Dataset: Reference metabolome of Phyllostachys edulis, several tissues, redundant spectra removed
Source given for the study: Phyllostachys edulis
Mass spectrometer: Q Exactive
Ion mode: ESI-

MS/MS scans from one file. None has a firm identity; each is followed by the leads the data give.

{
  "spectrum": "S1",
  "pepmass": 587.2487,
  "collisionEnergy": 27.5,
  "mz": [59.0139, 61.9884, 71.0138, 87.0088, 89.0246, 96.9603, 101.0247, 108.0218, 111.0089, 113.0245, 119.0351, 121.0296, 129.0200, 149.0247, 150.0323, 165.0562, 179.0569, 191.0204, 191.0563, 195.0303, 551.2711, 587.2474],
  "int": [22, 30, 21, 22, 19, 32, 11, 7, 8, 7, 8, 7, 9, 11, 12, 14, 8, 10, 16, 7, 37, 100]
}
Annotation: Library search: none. Formula: undetermined. Small ions: 129.0200 C5H5O4-, 119.0351 C4H7O4-, 113.0245 C5H5O3-, 111.0089 C5H3O3-, 101.0247 C4H5O3-, 89.0246 C3H5O3-, 87.0088 C3H3O3-, 71.0138 C3H3O2-, 59.0139 C2H3O2-.

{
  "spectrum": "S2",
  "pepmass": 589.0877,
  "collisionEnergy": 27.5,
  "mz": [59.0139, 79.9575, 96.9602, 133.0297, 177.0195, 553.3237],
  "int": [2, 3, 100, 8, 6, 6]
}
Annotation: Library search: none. Ranked ion formulas (unconfirmed): C23H25O16S- 0.11.

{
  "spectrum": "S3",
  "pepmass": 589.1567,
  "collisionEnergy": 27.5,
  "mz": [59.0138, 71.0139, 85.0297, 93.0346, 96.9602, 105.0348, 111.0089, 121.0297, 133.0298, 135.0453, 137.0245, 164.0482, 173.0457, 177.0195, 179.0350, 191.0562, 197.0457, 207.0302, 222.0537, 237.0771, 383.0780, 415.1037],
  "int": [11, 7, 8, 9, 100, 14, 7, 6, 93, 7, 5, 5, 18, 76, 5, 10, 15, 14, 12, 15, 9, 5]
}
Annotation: C28H29O14-; most likely C28H30O14 as [M-H]-. No structure assigned. (p = 0.93).
Annotated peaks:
  415.1037 C21H19O9-
  383.0780 C20H15O8-
  237.0771 C12H13O5-
  222.0537 C11H10O5-•
  207.0302 C10H7O5-
  197.0457 C9H9O5-
  191.0562 C7H11O6-
  179.0350 C9H7O4-
  177.0195 C9H5O4-
  173.0457 C7H9O5-
  137.0245 C7H5O3-
  135.0453 C8H7O2-
  133.0298 C8H5O2-
  121.0297 C7H5O2-
  111.0089 C5H3O3-
  105.0348 C7H5O-
  93.0346 C6H5O-
  85.0297 C4H5O2-
  71.0139 C3H3O2-
  59.0138 C2H3O2-
